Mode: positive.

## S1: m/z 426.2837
[81.0704, 23%] = C6H9+
[83.0861, 12%] = C6H11+
[84.0449, 53%] = C4H6NO+
[93.0703, 10%] = C7H9+
[95.0859, 23%] = C7H11+
[102.0553, 61%] = C4H8NO2+
[107.0858, 11%] = C8H11+
[109.1014, 16%] = C8H13+
[121.1013, 17%]
[130.0499, 62%] = C5H8NO3+
[135.1168, 15%]
[148.0604, 100%] = C5H10NO4+
[233.2261, 15%] = C17H29+
[279.2315, 21%] = C18H31O2+
Best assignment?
C23H40NO6+; most likely C23H39NO6 as [M+H]+. No structure assigned. Class: Carboxylic acids and derivatives. RT = 5.1 min

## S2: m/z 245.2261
[79.0548, 13%] = C6H7+
[81.0704, 14%] = C6H9+
[91.0547, 12%] = C7H7+
[93.0703, 14%] = C7H9+
[95.0860, 17%] = C7H11+
[105.0702, 11%] = C8H9+
[119.0857, 14%] = C9H11+
[121.1013, 18%]
[124.0870, 100%]
[133.1012, 21%]
[147.1167, 14%] = C11H15+ (loss of C7H14)
[161.1324, 21%] = C12H17+ (loss of C6H12)
[175.1480, 12%] = C13H19+ (loss of C5H10)
[245.2263, 60%] = precursor
What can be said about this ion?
The ion is C18H29+. RT = 5.1 min.
Candidates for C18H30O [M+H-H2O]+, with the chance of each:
- octadeca-7,9,12,15-tetraen-6-ol, CCC=CCC=CCC=CC=CC(O)CCCCC, p=5%
- none of these, p=95%

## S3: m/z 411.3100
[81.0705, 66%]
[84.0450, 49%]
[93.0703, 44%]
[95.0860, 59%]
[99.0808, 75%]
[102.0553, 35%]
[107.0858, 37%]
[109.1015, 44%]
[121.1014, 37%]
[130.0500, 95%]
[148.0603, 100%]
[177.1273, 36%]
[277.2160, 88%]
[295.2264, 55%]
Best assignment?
Low-mass fragments fit 130.0500 C5H8NO3+, 109.1015 C8H13+, 107.0858 C8H11+, 102.0553 C4H8NO2+, 99.0808 C6H11O+, 95.0860 C7H11+, 93.0703 C7H9+, 84.0450 C4H6NO+, 81.0705 C6H9+. Commonly read as 84.0450 (glutamate or glutamine fragment), though other structures fit. No formula scored well. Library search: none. RT = 5.1 min

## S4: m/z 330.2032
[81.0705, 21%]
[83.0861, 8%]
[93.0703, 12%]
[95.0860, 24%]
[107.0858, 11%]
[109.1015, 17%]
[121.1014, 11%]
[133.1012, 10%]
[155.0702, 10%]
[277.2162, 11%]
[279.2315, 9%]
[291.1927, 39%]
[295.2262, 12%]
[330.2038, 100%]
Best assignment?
Low-mass fragments fit 109.1015 C8H13+, 107.0858 C8H11+, 95.0860 C7H11+, 93.0703 C7H9+, 83.0861 C6H11+, 81.0705 C6H9+. No formula scored well. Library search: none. RT = 5.1 min

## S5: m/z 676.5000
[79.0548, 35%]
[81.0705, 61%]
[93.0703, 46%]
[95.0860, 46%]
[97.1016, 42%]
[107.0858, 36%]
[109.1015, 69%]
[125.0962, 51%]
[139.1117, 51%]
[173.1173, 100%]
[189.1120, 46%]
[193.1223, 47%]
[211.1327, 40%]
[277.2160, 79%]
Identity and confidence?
Tentative formulas, best first: C36H70NO10+ (score 0.59, explains 100%). Top candidate: [M+NH4]+ of C36H66O10. Under C36H70NO10+: fragments: 277.2160 C18H29O2+, 211.1327 C12H19O3+, 193.1223 C12H17O2+, 189.1120 C9H17O4+, 173.1173 C9H17O3+, 139.1117 C9H15O+, 109.1015 C8H13+, 107.0858 C8H11+, 97.1016 C7H13+, 95.0860 C7H11+, 93.0703 C7H9+, 81.0705 C6H9+, 79.0548 C6H7+. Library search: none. RT = 5.1 min

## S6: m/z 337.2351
[81.0704, 14%] = C6H9+
[83.0861, 6%] = C6H11+
[93.0703, 7%] = C7H9+
[95.0859, 15%] = C7H11+
[107.0859, 6%] = C8H11+
[109.1014, 10%] = C8H13+
[119.0857, 4%] = C9H11+
[121.1013, 5%]
[123.1170, 4%] = C9H15+
[133.1012, 4%]
[135.1169, 4%]
[319.2263, 4%] = C18H32NaO3+ (loss of H2O)
[320.2634, 6%]
[337.2350, 100%] = precursor
Annotation?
C18H34NaO4+; most likely C18H34O4 as [M+Na]+. No structure assigned. A better scan would help confirm this. RT = 5.1 min

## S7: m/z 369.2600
[81.0704, 70%] = C6H9+
[84.0449, 40%]
[93.0703, 51%] = C7H9+
[95.0859, 68%] = C7H11+
[107.0858, 41%] = C8H11+
[109.1014, 58%] = C8H13+
[121.1013, 45%]
[130.0499, 86%]
[135.1168, 41%]
[148.0603, 100%]
[151.1116, 57%] = C10H15O+
[277.2160, 99%] = C18H29O2+ (loss of CH9NaO3)
[293.2106, 77%]
[351.2519, 81%] = C19H36NaO4+ (loss of H2O)
Which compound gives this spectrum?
Best ion formula, uncertain: C19H38NaO5+. This ion alone may not settle the call. RT = 5.1 min

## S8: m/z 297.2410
[81.0704, 55%] = C6H9+
[83.0861, 19%] = C6H11+
[93.0703, 20%] = C7H9+
[95.0860, 56%] = C7H11+
[107.0858, 19%] = C8H11+
[109.1015, 33%] = C8H13+
[121.1013, 22%]
[123.1169, 17%] = C9H15+
[135.1168, 21%]
[155.1429, 20%] = C10H19O+
[186.2216, 100%]
[261.2211, 22%] = C18H29O+ (loss of 2 H2O)
[279.2317, 61%] = C18H31O2+ (loss of H2O)
[280.2349, 18%]
Best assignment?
The ion is C18H33O3+. RT = 5.1 min

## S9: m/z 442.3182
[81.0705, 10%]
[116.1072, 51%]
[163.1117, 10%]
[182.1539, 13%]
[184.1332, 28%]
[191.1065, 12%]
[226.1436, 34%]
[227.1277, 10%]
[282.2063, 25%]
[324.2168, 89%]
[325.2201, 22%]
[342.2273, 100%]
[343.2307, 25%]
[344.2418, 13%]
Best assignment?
Low-mass fragments fit 116.1072 C6H14NO+, 81.0705 C6H9+. No formula scored well. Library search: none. RT = 5.1 min

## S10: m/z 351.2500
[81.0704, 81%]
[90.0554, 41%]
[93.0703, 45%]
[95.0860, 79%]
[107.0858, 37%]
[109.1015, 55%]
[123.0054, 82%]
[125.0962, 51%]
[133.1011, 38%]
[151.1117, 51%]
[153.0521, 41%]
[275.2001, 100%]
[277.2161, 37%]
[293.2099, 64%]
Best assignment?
Low-mass fragments fit 109.1015 C8H13+, 107.0858 C8H11+, 95.0860 C7H11+, 93.0703 C7H9+, 90.0554 C3H8NO2+, 81.0704 C6H9+. No formula scored well. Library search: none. RT = 5.1 min

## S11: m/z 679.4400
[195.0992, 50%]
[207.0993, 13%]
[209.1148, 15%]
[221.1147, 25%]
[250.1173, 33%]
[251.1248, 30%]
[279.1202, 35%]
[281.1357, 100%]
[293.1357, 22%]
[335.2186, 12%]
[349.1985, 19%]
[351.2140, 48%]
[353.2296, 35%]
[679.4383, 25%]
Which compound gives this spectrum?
Tentative formulas, best first: C36H64NaO10+ (score 0.24, explains 100%). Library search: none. RT = 5.2 min

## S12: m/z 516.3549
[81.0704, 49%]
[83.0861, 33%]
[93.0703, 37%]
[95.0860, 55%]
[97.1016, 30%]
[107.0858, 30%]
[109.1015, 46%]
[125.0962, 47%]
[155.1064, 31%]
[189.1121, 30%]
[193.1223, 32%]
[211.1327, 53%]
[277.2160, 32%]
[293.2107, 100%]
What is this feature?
Low-mass fragments fit 109.1015 C8H13+, 107.0858 C8H11+, 97.1016 C7H13+, 95.0860 C7H11+, 93.0703 C7H9+, 83.0861 C6H11+, 81.0704 C6H9+. Tentative formulas, best first: C27H50NO8+ (score 0.25, explains 96%). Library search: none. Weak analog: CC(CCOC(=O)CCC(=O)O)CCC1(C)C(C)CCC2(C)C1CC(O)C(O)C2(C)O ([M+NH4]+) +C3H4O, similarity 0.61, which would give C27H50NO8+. RT = 5.2 min

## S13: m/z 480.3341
[125.0946, 27%]
[139.1117, 35%] = C9H15O+
[154.1226, 36%] = C9H16NO+
[172.1331, 47%] = C9H18NO2+
[192.1381, 27%] = C12H18NO+
[210.1487, 19%] = C12H20NO2+
[292.2265, 35%] = C18H30NO2+
[308.2216, 25%] = C18H30NO3+
[310.2375, 78%] = C18H32NO3+
[311.2412, 18%]
[364.2480, 18%] = C21H34NO4+
[382.2586, 29%] = C21H36NO5+ (loss of C6H10O)
[462.3210, 25%] = C27H44NO5+ (loss of H2O)
[480.3346, 100%] = precursor
What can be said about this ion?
Best ion formula, uncertain: C27H46NO6+. RT = 5.2 min

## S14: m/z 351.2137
[81.0705, 33%] = C6H9+
[93.0703, 14%] = C7H9+
[95.0860, 42%] = C7H11+
[99.0809, 15%] = C6H11O+
[109.0263, 13%]
[109.1015, 26%] = C8H13+
[123.0054, 100%]
[151.1117, 14%] = C10H15O+
[153.0522, 17%]
[223.0939, 17%]
[275.2004, 32%] = C18H27O2+ (loss of C2H4O3)
[279.2315, 14%] = C18H31O2+ (loss of C2O3)
[293.2104, 26%]
[351.2178, 42%] = precursor
Annotation?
Best ion formula, uncertain: C20H31O5+. RT = 5.2 min

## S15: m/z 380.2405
[81.0704, 10%] = C6H9+
[84.0450, 6%] = C4H6NO+
[85.0654, 6%] = C5H9O+
[86.0970, 7%] = C5H12N+
[93.0703, 6%] = C7H9+
[95.0860, 10%] = C7H11+
[107.0859, 5%] = C8H11+
[109.1015, 7%] = C8H13+
[121.1014, 5%]
[130.0499, 10%] = C5H8NO3+
[148.0603, 12%] = C5H10NO4+
[152.0318, 5%] = C5H7NNaO3+
[170.0423, 7%] = C5H9NNaO4+
[380.2407, 100%] = precursor
Annotation?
Likely 2-(tetradecanoylamino)pentanedioic acid, CCCCCCCCCCCCCC(=O)NC(CCC(=O)O)C(=O)O or a close isomer (C19H35NO5, [M+Na]+). Class: Carboxylic acids and derivatives. This ion alone may not settle the call. RT = 5.2 min

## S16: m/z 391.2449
[81.0705, 6%] = C6H9+
[93.0703, 4%] = C7H9+
[95.0859, 7%] = C7H11+
[107.0859, 4%] = C8H11+
[109.1014, 4%] = C8H13+
[112.0008, 8%]
[116.0708, 15%]
[121.1014, 4%]
[133.1012, 3%]
[149.0233, 18%] = C8H5O3+
[248.1643, 3%]
[303.2293, 12%] = C18H32NaO2+ (loss of C3H4O3)
[374.2700, 6%]
[391.2454, 100%] = precursor
Identity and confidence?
Best ion formula, uncertain: C21H36NaO5+. A better scan would help confirm this. RT = 5.2 min

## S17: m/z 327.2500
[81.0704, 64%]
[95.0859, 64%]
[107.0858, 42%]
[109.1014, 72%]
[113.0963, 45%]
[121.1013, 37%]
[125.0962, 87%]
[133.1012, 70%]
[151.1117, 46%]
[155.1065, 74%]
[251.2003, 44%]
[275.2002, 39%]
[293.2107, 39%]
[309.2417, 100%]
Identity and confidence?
Low-mass fragments fit 113.0963 C7H13O+, 109.1014 C8H13+, 107.0858 C8H11+, 95.0859 C7H11+, 81.0704 C6H9+. No formula scored well. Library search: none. RT = 5.2 min

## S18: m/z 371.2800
[81.0704, 47%] = C6H9+
[90.0554, 19%]
[95.0859, 52%] = C7H11+
[109.1014, 32%] = C8H13+
[121.1013, 22%]
[123.1169, 17%] = C9H15+
[141.1272, 24%] = C9H17O+
[169.1222, 26%] = C10H17O2+
[169.1586, 30%] = C11H21O+
[183.1379, 100%] = C11H19O2+
[251.2366, 35%] = C17H31O+
[279.2315, 35%] = C18H31O2+ (loss of C3H8O3)
[353.2681, 58%] = C21H37O4+ (loss of H2O)
[354.2693, 17%]
What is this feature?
C21H39O5+; most likely C21H38O5 as [M+H]+. No structure assigned. RT = 5.2 min

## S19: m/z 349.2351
[79.0548, 4%] = C6H7+
[81.0704, 7%] = C6H9+
[93.0704, 6%] = C7H9+
[95.0860, 8%] = C7H11+
[105.0702, 4%] = C8H9+
[107.0858, 5%] = C8H11+
[109.1015, 5%] = C8H13+
[121.1014, 5%]
[123.0054, 4%] = C4H4NaO3+
[135.1169, 4%]
[207.1358, 3%] = C11H20NaO2+
[261.2212, 7%] = C18H29O+ (loss of CH5NaO3)
[275.2005, 7%] = C18H27O2+ (loss of CH7NaO2)
[349.2348, 100%] = precursor
What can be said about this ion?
Best ion formula, uncertain: C19H34NaO4+. This ion alone may not settle the call. RT = 5.2 min

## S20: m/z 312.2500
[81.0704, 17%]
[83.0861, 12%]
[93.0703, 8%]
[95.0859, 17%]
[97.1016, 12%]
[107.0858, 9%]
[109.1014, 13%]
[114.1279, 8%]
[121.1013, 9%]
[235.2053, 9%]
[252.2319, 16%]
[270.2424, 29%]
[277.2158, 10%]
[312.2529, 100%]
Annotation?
Low-mass fragments fit 114.1279 C7H16N+, 109.1014 C8H13+, 107.0858 C8H11+, 97.1016 C7H13+, 95.0859 C7H11+, 93.0703 C7H9+, 83.0861 C6H11+, 81.0704 C6H9+. No formula scored well. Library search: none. RT = 5.3 min

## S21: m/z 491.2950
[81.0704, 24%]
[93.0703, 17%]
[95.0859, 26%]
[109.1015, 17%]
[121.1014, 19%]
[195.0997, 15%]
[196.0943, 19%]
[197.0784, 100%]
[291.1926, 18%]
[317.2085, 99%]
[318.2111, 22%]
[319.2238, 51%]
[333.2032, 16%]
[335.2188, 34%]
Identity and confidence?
Low-mass fragments fit 109.1015 C8H13+, 95.0859 C7H11+, 93.0703 C7H9+, 81.0704 C6H9+. No formula scored well. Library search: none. RT = 5.3 min

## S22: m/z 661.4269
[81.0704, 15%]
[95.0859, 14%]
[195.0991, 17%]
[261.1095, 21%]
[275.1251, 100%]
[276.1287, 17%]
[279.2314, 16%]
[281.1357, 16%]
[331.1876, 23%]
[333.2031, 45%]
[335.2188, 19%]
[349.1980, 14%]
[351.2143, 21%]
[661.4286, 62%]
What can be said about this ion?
Low-mass fragments fit 95.0859 C7H11+, 81.0704 C6H9+. No formula scored well. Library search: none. RT = 5.3 min

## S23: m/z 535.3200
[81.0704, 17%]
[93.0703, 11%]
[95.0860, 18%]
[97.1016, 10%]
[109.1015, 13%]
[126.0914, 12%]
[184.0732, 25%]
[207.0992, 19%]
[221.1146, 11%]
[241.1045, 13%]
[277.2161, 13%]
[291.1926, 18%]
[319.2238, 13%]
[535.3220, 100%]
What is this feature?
Low-mass fragments fit 126.0914 C7H12NO+, 109.1015 C8H13+, 97.1016 C7H13+, 95.0860 C7H11+, 93.0703 C7H9+, 81.0704 C6H9+. No formula scored well. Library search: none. RT = 5.3 min

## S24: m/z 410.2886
[81.0704, 12%] = C6H9+
[84.0449, 50%] = C4H6NO+
[93.0703, 3%]
[95.0859, 11%] = C7H11+
[102.0553, 33%] = C4H8NO2+
[107.0857, 3%]
[109.1014, 7%] = C8H13+
[121.1013, 4%]
[123.1168, 3%]
[130.0499, 91%] = C5H8NO3+
[131.0533, 6%]
[148.0603, 100%] = C5H10NO4+
[149.0639, 6%]
[263.2366, 4%] = C18H31O+
What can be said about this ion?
C23H40NO5+; most likely C23H39NO5 as [M+H]+. No structure assigned. RT = 5.3 min

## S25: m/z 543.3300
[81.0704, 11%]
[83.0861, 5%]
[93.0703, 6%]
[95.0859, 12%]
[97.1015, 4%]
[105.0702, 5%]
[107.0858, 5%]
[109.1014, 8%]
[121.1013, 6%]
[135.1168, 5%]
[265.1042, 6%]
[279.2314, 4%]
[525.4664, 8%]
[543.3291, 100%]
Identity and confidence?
Low-mass fragments fit 109.1014 C8H13+, 107.0858 C8H11+, 105.0702 C8H9+, 97.1015 C7H13+, 95.0859 C7H11+, 93.0703 C7H9+, 83.0861 C6H11+, 81.0704 C6H9+. No formula scored well. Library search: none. RT = 5.3 min

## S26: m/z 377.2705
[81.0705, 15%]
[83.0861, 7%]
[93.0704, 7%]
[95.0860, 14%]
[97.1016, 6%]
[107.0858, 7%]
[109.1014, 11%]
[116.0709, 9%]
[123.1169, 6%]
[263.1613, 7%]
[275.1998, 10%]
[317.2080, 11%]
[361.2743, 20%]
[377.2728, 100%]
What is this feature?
Low-mass fragments fit 123.1169 C9H15+, 116.0709 C5H10NO2+, 109.1014 C8H13+, 107.0858 C8H11+, 97.1016 C7H13+, 95.0860 C7H11+, 93.0704 C7H9+, 83.0861 C6H11+, 81.0705 C6H9+. No formula scored well. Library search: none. RT = 5.3 min

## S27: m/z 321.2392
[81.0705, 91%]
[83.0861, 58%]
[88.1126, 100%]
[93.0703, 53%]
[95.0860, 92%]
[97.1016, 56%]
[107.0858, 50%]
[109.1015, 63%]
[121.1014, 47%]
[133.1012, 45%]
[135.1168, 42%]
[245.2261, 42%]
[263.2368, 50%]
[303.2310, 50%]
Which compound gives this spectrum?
Low-mass fragments fit 109.1015 C8H13+, 107.0858 C8H11+, 97.1016 C7H13+, 95.0860 C7H11+, 93.0703 C7H9+, 88.1126 C5H14N+, 83.0861 C6H11+, 81.0705 C6H9+. Tentative formulas, best first: C15H33N2O5+ (score 0.09, explains 85%). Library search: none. RT = 5.3 min

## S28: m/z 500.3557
[81.0704, 71%] = C6H9+
[83.0860, 34%] = C6H11+
[93.0703, 51%] = C7H9+
[95.0859, 57%] = C7H11+
[97.1015, 56%] = C7H13+
[107.0858, 44%] = C8H11+
[109.1014, 40%] = C8H13+
[125.0961, 74%]
[135.1167, 31%]
[189.1119, 97%] = C9H17O4+
[236.1489, 98%] = C10H22NO5+
[277.2158, 100%] = C18H29O2+
[279.2314, 43%] = C18H31O2+
[295.2262, 43%] = C18H31O3+
Identity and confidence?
Best ion formula, uncertain: C27H50NO7+. RT = 5.3 min

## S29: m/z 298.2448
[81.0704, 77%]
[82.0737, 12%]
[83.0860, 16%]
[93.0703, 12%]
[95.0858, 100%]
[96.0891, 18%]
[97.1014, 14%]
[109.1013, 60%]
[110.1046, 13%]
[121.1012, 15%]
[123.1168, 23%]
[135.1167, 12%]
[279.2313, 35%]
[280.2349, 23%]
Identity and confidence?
The ion is C18H33O3+. What was isolated is the M+1 isotope of that ion. RT = 5.3 min

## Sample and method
Source given for the study: Homo sapiens
Mass spectrometer: Q Exactive
Preparation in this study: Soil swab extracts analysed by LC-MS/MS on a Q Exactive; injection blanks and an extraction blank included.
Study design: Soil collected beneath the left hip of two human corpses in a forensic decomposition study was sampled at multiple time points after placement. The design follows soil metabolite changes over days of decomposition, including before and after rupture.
Treatment: corpse decomposition
Material: soil beneath corpse left hip
Time: 18 days since placement
Health: post rupture
Setting: pine forest
Project: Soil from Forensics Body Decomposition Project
Keywords: Corpse, Swab, Decomposition
MassIVE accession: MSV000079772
